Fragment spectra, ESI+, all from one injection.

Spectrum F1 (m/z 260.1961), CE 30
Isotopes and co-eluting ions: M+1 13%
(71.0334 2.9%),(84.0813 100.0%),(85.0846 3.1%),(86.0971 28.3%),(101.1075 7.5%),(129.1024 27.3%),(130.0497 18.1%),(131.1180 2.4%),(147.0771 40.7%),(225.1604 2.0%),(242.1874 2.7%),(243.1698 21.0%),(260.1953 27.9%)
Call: [M+H]+ of C12H25N3O3; probably H-Lys-Leu-OH, CC(C)CC(NC(=O)C(N)CCCCN)C(=O)O or a near isomer. Observed at 147 s.
Candidates for C12H25N3O3 [M+H]+, with the chance of each: Lysyl-Isoleucine, CCC(C)C(NC(=O)C(N)CCCCN)C(=O)O (0.09); isoleucyl-lysine, CCC(C)C(N)C(=O)NC(CCCCN)C(=O)O (0.05); H-Lys-Leu-OH, CC(C)CC(NC(=O)C(N)CCCCN)C(=O)O (0.05); 6-amino-2-(2-aminohexanoylamino)hexanoic acid, CCCCC(N)C(=O)NC(CCCCN)C(=O)O (0.03); something else (0.78)
Fragment ions: 84.0813 C5H10N+; 86.0971 C5H12N+; 101.1075 C5H13N2+; 129.1024 C6H13N2O+; 130.0497 C5H8NO3+; 147.0771 C5H11N2O3+; 260.1953 precursor

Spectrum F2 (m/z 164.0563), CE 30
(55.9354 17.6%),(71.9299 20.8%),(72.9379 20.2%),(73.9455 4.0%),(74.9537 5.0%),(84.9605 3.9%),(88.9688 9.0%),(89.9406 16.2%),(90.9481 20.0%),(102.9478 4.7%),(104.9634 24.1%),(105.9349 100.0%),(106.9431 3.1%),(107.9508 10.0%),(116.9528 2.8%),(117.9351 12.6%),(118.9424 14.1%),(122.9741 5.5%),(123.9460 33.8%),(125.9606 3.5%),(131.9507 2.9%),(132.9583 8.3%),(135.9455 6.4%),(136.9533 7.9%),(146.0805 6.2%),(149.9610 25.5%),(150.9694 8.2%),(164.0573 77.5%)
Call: Likely inorganic or metal-containing ion. Observed at 147 s.

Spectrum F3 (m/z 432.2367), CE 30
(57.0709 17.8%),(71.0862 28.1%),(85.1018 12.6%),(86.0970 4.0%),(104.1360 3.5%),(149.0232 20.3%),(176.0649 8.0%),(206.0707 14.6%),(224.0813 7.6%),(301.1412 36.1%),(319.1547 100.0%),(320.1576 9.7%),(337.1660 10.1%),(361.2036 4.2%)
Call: Small ions: 85.1018 C6H13+, 71.0862 C5H11+. Formula: undetermined. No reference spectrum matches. Observed at 153 s.

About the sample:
Species: Homo sapiens
Acquired on: Agilent 6545 QTOF
Genotype: KDM2B knockdown (shKDM2B)
Strain: MDA-MB-231
Extract: 80% methanol
Material: breast cancer cells
Sample: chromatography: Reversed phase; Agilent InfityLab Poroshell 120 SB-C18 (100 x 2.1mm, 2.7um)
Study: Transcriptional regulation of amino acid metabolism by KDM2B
